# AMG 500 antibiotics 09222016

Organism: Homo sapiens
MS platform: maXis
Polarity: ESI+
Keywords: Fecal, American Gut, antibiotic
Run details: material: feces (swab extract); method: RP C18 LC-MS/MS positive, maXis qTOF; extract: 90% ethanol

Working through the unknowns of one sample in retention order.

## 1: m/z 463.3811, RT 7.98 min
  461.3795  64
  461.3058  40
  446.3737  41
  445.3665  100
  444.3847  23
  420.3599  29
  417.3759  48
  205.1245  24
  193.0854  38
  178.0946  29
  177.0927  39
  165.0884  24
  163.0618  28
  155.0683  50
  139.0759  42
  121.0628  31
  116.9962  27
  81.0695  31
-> Precursor loses CH2O2 to 417.3759. By mass alone: 139.0759 C8H11O2+, 81.0695 C6H9+. Formula: undetermined. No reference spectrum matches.

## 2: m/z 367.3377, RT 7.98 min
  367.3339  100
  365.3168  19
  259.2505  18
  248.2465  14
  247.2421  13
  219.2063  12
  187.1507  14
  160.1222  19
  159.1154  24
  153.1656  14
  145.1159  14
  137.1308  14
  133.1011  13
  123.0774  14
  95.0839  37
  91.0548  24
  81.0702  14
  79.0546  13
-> By mass alone: 133.1011 C10H13+, 91.0548 C7H7+, 81.0702 C6H9+, 79.0546 C6H7+. Possible markers: 91.0548 (benzyl or tropylium). Formula: undetermined. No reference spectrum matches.

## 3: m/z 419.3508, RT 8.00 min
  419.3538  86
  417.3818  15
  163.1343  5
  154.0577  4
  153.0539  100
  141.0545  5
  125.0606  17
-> Tentative composition C27H47O3+. This scan alone may not settle the call.
Annotated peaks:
  419.3538 C27H47O3+ precursor
  153.0539 C8H9O3+
  141.0545 C7H9O3+

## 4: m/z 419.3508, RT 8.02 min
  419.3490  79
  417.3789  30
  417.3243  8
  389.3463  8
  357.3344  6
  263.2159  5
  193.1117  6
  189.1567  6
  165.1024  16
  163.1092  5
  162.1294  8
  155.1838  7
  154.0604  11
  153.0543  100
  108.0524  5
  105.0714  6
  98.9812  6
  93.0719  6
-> Tentative composition C27H47O3+. Class: Prenol lipids.
Annotated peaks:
  419.3490 C27H47O3+ precursor
  153.0543 C8H9O3+

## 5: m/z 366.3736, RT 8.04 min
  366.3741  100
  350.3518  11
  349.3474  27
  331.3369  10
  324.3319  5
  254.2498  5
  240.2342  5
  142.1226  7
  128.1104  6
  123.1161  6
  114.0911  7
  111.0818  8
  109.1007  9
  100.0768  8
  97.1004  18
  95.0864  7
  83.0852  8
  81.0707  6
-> Ion C24H48NO+, likely [M+H]+ of C24H47NO; structure open.
Annotated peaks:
  366.3741 C24H48NO+ precursor
  349.3474 C24H45O+ loss of NH3
  331.3369 C24H43+ loss of H2O + NH3
  142.1226 C8H16NO+
  123.1161 C9H15+
  114.0911 C6H12NO+
  109.1007 C8H13+
  97.1004 C7H13+
  95.0864 C7H11+
  83.0852 C6H11+
  81.0707 C6H9+

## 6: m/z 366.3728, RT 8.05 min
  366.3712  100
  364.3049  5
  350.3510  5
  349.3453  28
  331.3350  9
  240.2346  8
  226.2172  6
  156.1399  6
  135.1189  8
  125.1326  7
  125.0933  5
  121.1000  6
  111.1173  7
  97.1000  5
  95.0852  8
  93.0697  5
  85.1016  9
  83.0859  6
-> Likely the lipid FA 24:1 amide (C24H47NO, [M+H]+).
Annotated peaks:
  366.3712 C24H48NO+ precursor
  349.3453 C24H45O+ loss of NH3
  331.3350 C24H43+ loss of H2O + NH3
  226.2172 C14H28NO+ loss of C10H20
  125.1326 C9H17+
  121.1000 C9H13+
  111.1173 C8H15+
  97.1000 C7H13+
  95.0852 C7H11+
  93.0697 C7H9+
  85.1016 C6H13+
  83.0859 C6H11+

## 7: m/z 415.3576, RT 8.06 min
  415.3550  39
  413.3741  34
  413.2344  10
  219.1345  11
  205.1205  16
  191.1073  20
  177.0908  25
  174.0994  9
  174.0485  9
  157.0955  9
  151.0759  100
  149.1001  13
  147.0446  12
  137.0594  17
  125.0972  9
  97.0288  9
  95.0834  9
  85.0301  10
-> Tentative composition C28H47O2+. Class: Prenol lipids.
Annotated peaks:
  415.3550 C28H47O2+ precursor
  191.1073 C12H15O2+
  177.0908 C11H13O2+
  151.0759 C9H11O2+
  147.0446 C9H7O2+
  137.0594 C8H9O2+
  97.0288 C5H5O2+
Ranked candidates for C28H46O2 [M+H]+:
  CC(=CCCC1(C)CCc2cc(O)c(C)c(C)c2O1)CCCC(C)CCCC(C)C: 14%
  CC(=CCCC1(C)CCc2c(C)c(O)cc(C)c2O1)CCCC(C)CCCC(C)C: 8%
  CC(C)=CCCC(C)CCCC(C)CCCC1(C)CCc2cc(O)c(C)c(C)c2O1: 7%
  dehydro-gamma-tocopherol, Cc1c(O)cc2c(c1C)OC(C)(CCCC(C)CCCC(C)CCCC(C)C)C=C2: 6%
  CC(=CCCC(C)CCCC1(C)CCc2c(C)c(O)cc(C)c2O1)CCCC(C)C: 6%
  not listed: 59%

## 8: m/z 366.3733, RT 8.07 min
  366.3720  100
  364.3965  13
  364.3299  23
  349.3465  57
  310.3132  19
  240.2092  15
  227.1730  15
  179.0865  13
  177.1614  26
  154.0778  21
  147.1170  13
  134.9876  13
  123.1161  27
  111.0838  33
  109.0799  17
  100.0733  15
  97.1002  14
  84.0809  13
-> Tentatively the lipid FA 24:1 amide (C24H47NO, [M+H]+).
